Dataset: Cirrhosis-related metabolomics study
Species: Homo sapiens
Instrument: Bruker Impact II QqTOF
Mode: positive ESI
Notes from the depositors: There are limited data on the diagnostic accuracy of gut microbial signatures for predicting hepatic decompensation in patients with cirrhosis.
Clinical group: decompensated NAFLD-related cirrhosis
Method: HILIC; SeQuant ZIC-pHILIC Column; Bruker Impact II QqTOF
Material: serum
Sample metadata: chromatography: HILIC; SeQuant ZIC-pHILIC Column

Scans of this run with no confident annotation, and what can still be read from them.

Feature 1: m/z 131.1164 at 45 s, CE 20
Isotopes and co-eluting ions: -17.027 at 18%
strong (>30%): 86.0962 [C5H12N+ (CH3NO lost)] 89.0707 [C3H9N2O+ (C3H6 lost)]
Interpretation: C6H15N2O+; most likely C6H14N2O as [M+H]+. No structure assigned. A better scan would help confirm this.
Chance of each structure for C6H14N2O [M+H]+: isoleucinamide, CCC(C)C(N)C(N)=O (0.06); CC(C)CC(N)C(N)=O (0.04); other (0.90)

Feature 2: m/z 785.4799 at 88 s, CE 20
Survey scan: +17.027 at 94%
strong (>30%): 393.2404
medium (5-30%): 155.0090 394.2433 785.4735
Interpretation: Tentative composition C40H74NaO11S+. This ion alone may not settle the call.

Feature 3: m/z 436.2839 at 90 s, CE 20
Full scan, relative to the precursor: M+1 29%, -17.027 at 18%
strong (>30%): 155.0093 [C3H8O5P+] 419.2548 [C21H40O6P+ (NH3 lost)] 421.2697
medium (5-30%): 71.0852 [C5H11+] 81.0695 [C6H9+] 83.0851 [C6H11+] 85.1003 [C6H13+] 95.0853 [C7H11+] 97.1006 [C7H13+] 98.9838 [H4O4P+] 109.1007 [C8H13+] 123.1163 [C9H15+] 263.2359 [C18H31O+] 265.2520 [C18H33O+] 420.2583 422.2736
weak (<5%): 67.0540 [C5H7+] 69.0692 [C5H9+] 111.1163 121.1007 [C9H13+] 135.1158 156.0131 165.1616 247.2415 [C18H31+] 266.2538 267.2669 [C18H35O+] 417.2408 436.2824 [precursor]
Interpretation: Tentative composition C21H43NO6P+.

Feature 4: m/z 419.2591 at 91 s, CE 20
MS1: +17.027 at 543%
strong (>30%): 155.0093 [C3H8O5P+]
medium (5-30%): 69.0706 [C5H9+] 71.0862 [C5H11+] 83.0849 [C6H11+] 97.1009 [C7H13+] 98.9841 [H4O4P+] 171.1367 [C10H19O2+] 405.2755
Interpretation: Tentative composition C21H40O6P+. This ion alone may not settle the call.

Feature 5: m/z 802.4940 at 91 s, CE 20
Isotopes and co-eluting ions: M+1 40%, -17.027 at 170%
strong (>30%): 393.2393 410.2652
medium (5-30%): 155.0085 [C3H8O5P+] 394.2422 411.2716 785.4769 [C38H75O12P2+ (NH3 lost)] 786.4628 [C37H74NO12P2+ (CH4 lost)]
Interpretation: Tentative composition C38H78NO12P2+. This ion alone may not settle the call.

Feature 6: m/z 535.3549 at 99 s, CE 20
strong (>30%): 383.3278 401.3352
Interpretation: Tentative composition C27H53NO7P+. The selected precursor is its M+1 isotope peak.

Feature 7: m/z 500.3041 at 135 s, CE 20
strong (>30%): 89.0595 103.0754 [C5H11O2+] 133.0854 147.1006 [C7H15O3+] 464.2830 [C26H42NO4S+ (2 H2O lost)] 465.3573 485.3323
medium (5-30%): 87.0439 [C4H7O2+] 87.0799 [C5H11O+] 101.0596 [C5H9O2+] 101.0959 [C6H13O+] 103.0383 [C4H7O3+] 115.1115 [C7H15O+] 117.0548 [C5H9O3+] 117.0905 [C6H13O2+] 145.1216 [C8H17O2+] 159.1366 [C9H19O2+] 161.1162 [C8H17O3+] 177.1112 191.1266 [C9H19O4+] 205.1437 [C10H21O4+] 429.3351 447.3466 463.3402 465.2874 466.3623 482.2905 [C26H44NO5S+ (H2O lost)] 492.8335
Interpretation: Tentative composition C26H46NO6S+. This ion alone may not settle the call. The spectrum may be mixed.

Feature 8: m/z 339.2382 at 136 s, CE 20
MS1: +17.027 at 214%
strong (>30%): 89.0594 [C4H9O2+] 103.0753 [C5H11O2+] 133.0848 [C6H13O3+] 147.1007 [C7H15O3+] 325.2212 [C15H33O7+ (CH2 lost)]
medium (5-30%): 87.0440 [C4H7O2+] 101.0593 [C5H9O2+] 161.1164 [C8H17O3+] 191.1269 [C9H19O4+] 267.1790 [C12H27O6+ (C4H8O lost)]
weak (<5%): 69.0699 83.0846 85.0640 115.0744 [C6H11O2+] 205.1428 [C10H21O4+] 249.1697 [C12H25O5+ (C4H10O2 lost)] 337.2365
Interpretation: C16H35O7+; most likely C16H34O7 as [M+H]+. No structure assigned. Class: Organooxygen compounds. This ion alone may not settle the call.

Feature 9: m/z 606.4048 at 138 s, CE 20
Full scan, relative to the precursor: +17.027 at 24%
strong (>30%): 89.0595 [C4H9O2+] 103.0752 [C5H11O2+] 133.0851 [C6H13O3+] 147.1006 [C7H15O3+] 177.1112 [C8H17O4+] 604.4225 606.4046 [precursor]
medium (5-30%): 73.0646 [C4H9O+] 87.0444 [C4H7O2+] 87.0802 [C5H11O+] 101.0590 [C5H9O2+] 101.0962 [C6H13O+] 103.0389 [C4H7O3+] 115.1131 [C7H15O+] 117.0538 [C5H9O3+] 134.0888 145.1219 [C8H17O2+] 159.1382 [C9H19O2+] 161.1160 [C8H17O3+] 191.1266 [C9H19O4+] 205.1420 [C10H21O4+] 279.2317 [C18H31O2+] 575.4657 587.3967 589.3787 [C27H57O13+ (NH3 lost)] 602.4138 603.4111 603.9208
Interpretation: Tentative composition C27H60NO13+.
Chance of each structure for C27H56O13 [M+NH4]+: CCOCCOCCOCCOCCOCCOCCOCCOCCOCCOCCOCCOCCOC (0.40); CCCOCCOCCOCCOCCOCCOCCOCCOCCOCCOCCOCCOCCO (0.06); other (0.54)

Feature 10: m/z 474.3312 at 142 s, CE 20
strong (>30%): 89.0595 [C4H9O2+] 133.0851 [C6H13O3+] 457.3018 [C21H45O10+ (NH3 lost)] 474.3262 [precursor]
medium (5-30%): 87.0437 [C4H7O2+] 101.0601 [C5H9O2+] 103.0396 [C4H7O3+] 103.0754 [C5H11O2+] 117.0548 [C5H9O3+] 131.0695 [C6H11O3+] 147.1015 [C7H15O3+] 177.1111 [C8H17O4+] 191.1277 [C9H19O4+] 205.1429 [C10H21O4+] 279.2305 [C18H31O2+] 437.3257 455.2867 455.3169 458.3042 472.3129 472.3479
weak (<5%): 90.0628 95.0858 [C7H11+] 99.0798 [C6H11O+] 129.0910 [C7H13O2+] 134.0897 145.1209 [C8H17O2+] 257.1754 [C14H25O4+]
Interpretation: C21H48NO10+; most likely C21H44O10 as [M+NH4]+. No structure assigned. Class: Organooxygen compounds.

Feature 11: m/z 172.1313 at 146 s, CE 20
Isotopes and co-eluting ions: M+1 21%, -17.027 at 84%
strong (>30%): 67.0539 [C5H7+] 109.1012 [C8H13+ (CH5NO2 lost)]
medium (5-30%): 155.1065 [C9H15O2+ (NH3 lost)]
Interpretation: Tentative composition C9H18NO2+.

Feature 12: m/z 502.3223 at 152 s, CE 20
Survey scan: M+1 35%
strong (>30%): 89.0593 [C4H9O2+] 103.0387 [C4H7O3+] 117.0540 [C5H9O3+] 464.2823 465.2846 485.2953 [C22H45O11+ (NH3 lost)] 502.3210 [precursor]
medium (5-30%): 103.0749 [C5H11O2+] 104.0425 126.0213 131.0698 [C6H11O3+] 133.0854 [C6H13O3+] 147.0644 [C6H11O4+] 147.1002 [C7H15O3+] 161.0796 [C7H13O4+] 177.1098 [C8H17O4+] 191.1264 [C9H19O4+] 208.0627 339.2661 443.1435 465.3578 466.2838 482.2953 486.2967 487.3093
Interpretation: C22H48NO11+; most likely C22H44O11 as [M+NH4]+. No structure assigned. Class: Carboxylic acids and derivatives.
Chance of each structure for C22H44O11 [M+NH4]+: COC(=O)COCCOCCOCCOCCOCCOCCOCCOCCOC(C)C (0.27); CC(C)(C)OC(=O)COCCOCCOCCOCCOCCOCCOCCOCCO (0.11); COCCOCCOCCOCCOCCOCCOCCOCCOCC(=O)OC(C)C (in silico) (0.06); other (0.56)

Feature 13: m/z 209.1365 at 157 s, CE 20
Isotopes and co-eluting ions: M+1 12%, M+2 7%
strong (>30%): 89.0596 [C4H9O2+] 133.0866 [C6H13O3+ (C3H8O2 lost)]
Interpretation: The ion is C9H21O5+.
Chance of each structure for C9H20O5 [M+H]+: COCCOCCOCCOCCO (0.11); other (0.89)

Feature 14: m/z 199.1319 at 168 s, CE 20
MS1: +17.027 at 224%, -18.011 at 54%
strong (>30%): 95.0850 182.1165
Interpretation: Tentative composition C11H19O3+. This ion alone may not settle the call. Some main peaks are unassigned, so the spectrum may be mixed.

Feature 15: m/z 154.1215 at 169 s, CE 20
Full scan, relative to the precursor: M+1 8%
strong (>30%): 154.1221 [precursor]
medium (5-30%): 67.0543 [C5H7+ (C4H9NO lost)] 69.0693 [C5H9+ (C4H7NO lost)] 81.0694 [C6H9+ (C3H7NO lost)] 93.0696 [C7H9+ (C2H7NO lost)] 95.0858 [C7H11+ (C2H5NO lost)] 111.0437
Interpretation: The ion is C9H16NO+. A better scan would help confirm this.
